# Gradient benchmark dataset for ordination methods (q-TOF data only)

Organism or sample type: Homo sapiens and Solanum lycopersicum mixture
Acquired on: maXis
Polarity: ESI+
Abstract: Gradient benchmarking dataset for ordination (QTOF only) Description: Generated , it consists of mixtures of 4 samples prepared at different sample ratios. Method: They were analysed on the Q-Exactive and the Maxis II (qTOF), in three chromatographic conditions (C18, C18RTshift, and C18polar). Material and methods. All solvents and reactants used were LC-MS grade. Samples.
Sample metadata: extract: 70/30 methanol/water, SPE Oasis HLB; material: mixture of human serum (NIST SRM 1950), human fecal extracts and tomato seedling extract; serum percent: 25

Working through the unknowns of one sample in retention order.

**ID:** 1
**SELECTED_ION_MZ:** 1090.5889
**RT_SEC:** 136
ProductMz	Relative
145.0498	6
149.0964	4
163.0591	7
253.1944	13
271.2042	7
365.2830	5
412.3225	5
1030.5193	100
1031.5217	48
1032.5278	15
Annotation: Best ion formula, uncertain: C55H89NNaO19+. (p = 0.56).
Peak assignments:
- 145.0498 C6H9O4+
- 149.0964 C10H13O+
- 163.0591 C6H11O5+

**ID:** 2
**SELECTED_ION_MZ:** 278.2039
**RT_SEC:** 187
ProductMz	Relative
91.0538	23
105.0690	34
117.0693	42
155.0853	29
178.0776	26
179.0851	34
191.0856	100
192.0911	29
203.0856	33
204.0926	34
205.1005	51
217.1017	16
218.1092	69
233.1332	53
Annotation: Likely calcium adduct ion: CaC12H32NO3+. (p = 0.51)

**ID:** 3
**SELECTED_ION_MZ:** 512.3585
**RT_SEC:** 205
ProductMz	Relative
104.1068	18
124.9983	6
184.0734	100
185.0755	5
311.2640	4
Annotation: Best ion formula, uncertain: C25H55NO5PS+. (p = 0.61).
Peak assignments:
- 104.1068 C5H14NO+
- 124.9983 C2H6O4P+

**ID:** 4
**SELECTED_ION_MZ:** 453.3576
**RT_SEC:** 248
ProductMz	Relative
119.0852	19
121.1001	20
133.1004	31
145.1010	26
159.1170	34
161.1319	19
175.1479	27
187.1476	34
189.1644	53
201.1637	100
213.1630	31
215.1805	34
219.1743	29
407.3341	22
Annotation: [M+H]+ of C27H48O5; a weak lead is 5beta-cholestane-3alpha,7alpha,12alpha,24,26-pentol, CC(CO)C(O)CCC(C)C1CCC2C3C(O)CC4CC(O)CCC4(C)C3CC(O)C12C or something close to it. (p = 0.53).
Peak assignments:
- 119.0852 C9H11+
- 121.1001 C9H13+
- 133.1004 C10H13+
- 145.1010 C11H13+
- 159.1170 C12H15+
- 161.1319 C12H17+
- 175.1479 C13H19+
- 187.1476 C14H19+
- 189.1644 C14H21+
- 201.1637 C15H21+
- 213.1630 C16H21+
- 215.1805 C16H23+
- 219.1743 C15H23O+

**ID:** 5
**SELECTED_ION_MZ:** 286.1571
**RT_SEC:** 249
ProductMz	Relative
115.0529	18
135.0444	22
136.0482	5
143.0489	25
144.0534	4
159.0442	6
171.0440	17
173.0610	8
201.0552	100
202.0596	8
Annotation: Best ion formula, uncertain: C16H20N3O2+. (p = 0.65).
Peak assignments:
- 115.0529 C9H7+
- 135.0444 C8H7O2+
- 143.0489 C10H7O+
- 159.0442 C10H7O2+
- 171.0440 C11H7O2+
- 173.0610 C11H9O2+

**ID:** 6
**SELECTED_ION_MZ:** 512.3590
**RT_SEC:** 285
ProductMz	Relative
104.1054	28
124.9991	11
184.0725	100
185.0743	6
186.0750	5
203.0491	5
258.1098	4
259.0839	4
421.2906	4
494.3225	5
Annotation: Best ion formula, uncertain: C25H55NO5PS+. (p = 0.61).
Peak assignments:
- 104.1054 C5H14NO+
- 124.9991 C2H6O4P+
- 184.0725 C5H15NO4P+
- 421.2906 C22H46O3PS+

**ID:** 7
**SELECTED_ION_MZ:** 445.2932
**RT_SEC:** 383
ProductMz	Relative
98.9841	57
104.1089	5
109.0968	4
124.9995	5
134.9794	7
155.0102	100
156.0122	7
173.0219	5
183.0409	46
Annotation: Best ion formula, uncertain: C27H41O5+. A better scan would help confirm this. Some main peaks are unassigned, so the spectrum may be mixed.

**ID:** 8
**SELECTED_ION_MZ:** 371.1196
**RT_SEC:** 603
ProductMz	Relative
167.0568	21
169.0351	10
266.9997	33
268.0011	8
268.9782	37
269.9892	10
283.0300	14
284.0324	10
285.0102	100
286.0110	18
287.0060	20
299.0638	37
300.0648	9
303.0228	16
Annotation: Likely siloxane background ion. (p = 0.95)

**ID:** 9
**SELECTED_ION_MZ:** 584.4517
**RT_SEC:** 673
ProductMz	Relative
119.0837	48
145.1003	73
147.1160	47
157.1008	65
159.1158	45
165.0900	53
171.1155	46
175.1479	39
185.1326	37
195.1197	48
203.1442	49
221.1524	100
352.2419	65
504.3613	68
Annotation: Best ion formula, uncertain: C40H58NO2+. A better scan would help confirm this. (p = 0.72).
Peak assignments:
- 119.0837 C9H11+
- 145.1003 C11H13+
- 147.1160 C11H15+
- 157.1008 C12H13+
- 159.1158 C12H15+
- 165.0900 C10H13O2+
- 171.1155 C13H15+
- 175.1479 C13H19+
- 185.1326 C14H17+
- 203.1442 C14H19O+
- 221.1524 C14H21O2+
- 504.3613 C37H46N+

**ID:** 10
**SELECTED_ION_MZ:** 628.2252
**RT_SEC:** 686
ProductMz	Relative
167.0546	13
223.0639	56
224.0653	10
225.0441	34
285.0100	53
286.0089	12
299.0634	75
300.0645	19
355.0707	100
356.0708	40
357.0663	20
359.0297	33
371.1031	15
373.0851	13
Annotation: Likely siloxane background ion. (p = 0.95)

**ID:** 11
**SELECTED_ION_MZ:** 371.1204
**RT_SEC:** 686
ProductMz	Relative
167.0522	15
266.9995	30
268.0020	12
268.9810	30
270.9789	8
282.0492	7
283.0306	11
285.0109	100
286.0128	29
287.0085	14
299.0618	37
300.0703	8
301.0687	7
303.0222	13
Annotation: Likely siloxane background ion. (p = 0.95)

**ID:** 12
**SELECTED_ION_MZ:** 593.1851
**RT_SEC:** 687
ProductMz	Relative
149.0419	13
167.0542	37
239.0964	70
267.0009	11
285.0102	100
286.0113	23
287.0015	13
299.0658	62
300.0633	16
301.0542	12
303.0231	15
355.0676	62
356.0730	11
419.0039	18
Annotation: Likely siloxane background ion. (p = 0.95)

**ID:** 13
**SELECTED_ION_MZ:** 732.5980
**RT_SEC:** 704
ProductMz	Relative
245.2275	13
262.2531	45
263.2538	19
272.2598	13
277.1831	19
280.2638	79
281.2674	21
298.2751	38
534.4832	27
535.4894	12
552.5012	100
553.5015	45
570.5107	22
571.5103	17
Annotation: Best ion formula, uncertain: C40H83N3O6P+. (p = 0.51).
Peak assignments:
- 245.2275 C18H29+
- 262.2531 C18H32N+
- 272.2598 C16H34NO2+
- 280.2638 C18H34NO+
- 298.2751 C18H36NO2+
- 553.5015 C38H65O2+

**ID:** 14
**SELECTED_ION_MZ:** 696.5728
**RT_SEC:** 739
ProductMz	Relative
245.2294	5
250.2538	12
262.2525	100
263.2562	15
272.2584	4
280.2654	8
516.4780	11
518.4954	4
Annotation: Best ion formula, uncertain: C41H78NO7+. A better scan would help confirm this. (p = 0.52).
Peak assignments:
- 250.2538 C17H32N+
- 262.2525 C18H32N+
- 272.2584 C16H34NO2+
- 280.2654 C18H34NO+
- 516.4780 C34H62NO2+
- 518.4954 C34H64NO2+

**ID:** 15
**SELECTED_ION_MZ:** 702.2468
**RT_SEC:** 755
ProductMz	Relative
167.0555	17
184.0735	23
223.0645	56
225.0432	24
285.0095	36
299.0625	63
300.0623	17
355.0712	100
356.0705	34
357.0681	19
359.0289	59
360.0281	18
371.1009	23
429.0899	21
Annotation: Likely siloxane background ion. (p = 0.95)

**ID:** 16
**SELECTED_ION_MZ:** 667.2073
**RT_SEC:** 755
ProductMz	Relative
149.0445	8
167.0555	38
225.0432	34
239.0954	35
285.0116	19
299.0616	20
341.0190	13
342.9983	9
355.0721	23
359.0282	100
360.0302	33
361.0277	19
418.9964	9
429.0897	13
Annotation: Likely siloxane background ion. (p = 0.95)

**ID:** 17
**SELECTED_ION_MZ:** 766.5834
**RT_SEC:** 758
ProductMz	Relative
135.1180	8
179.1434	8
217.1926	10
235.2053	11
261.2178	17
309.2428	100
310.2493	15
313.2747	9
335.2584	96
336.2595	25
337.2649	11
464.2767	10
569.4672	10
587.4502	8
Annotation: Best ion formula, uncertain: C44H81NO7P+. A better scan would help confirm this. (p = 0.58).
Peak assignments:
- 135.1180 C10H15+
- 179.1434 C12H19O+
- 217.1926 C16H25+
- 235.2053 C16H27O+
- 309.2428 C19H33O3+
- 313.2747 C19H37O3+
- 335.2584 C21H35O3+
- 464.2767 C22H43NO7P+

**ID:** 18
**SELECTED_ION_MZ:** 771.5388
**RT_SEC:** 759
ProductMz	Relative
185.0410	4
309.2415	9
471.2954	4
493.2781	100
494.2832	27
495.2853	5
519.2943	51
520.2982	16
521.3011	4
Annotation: Best ion formula, uncertain: C44H77NaO7P+. Another ion of the same compound would help confirm this.

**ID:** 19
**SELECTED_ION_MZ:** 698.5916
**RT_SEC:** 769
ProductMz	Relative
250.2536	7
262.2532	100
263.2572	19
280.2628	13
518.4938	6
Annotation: Best ion formula, uncertain: C41H80NO7+. (p = 0.72).
Peak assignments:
- 250.2536 C17H32N+
- 262.2532 C18H32N+
- 280.2628 C18H34NO+
- 518.4938 C34H64NO2+

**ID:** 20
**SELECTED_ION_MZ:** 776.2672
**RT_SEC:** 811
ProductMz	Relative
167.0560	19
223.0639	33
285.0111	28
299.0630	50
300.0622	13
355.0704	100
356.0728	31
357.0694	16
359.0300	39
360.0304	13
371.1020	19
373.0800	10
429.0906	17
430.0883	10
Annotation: Likely siloxane background ion. A better scan would help confirm this. (p = 0.93)

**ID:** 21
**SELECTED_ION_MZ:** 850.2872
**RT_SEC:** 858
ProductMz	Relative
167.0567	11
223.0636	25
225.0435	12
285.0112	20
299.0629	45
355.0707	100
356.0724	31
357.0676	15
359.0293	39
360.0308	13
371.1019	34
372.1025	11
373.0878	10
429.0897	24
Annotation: Likely siloxane background ion. (p = 0.95)

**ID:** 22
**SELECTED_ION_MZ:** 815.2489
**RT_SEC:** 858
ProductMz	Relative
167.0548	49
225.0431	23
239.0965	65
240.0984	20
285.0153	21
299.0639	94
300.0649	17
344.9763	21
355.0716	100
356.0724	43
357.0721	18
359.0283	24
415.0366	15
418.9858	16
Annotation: Likely siloxane background ion. (p = 0.95)

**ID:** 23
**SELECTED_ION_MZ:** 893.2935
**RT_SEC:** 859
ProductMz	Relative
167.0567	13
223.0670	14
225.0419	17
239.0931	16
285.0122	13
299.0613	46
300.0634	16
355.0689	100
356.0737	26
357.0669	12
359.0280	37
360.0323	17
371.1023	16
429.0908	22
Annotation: Likely siloxane background ion. (p = 0.95)

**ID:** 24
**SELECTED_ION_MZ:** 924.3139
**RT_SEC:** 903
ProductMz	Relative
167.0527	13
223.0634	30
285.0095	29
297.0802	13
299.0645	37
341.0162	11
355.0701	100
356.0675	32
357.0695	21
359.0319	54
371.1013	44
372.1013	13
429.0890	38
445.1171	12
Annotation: Likely siloxane background ion. (p = 0.95)
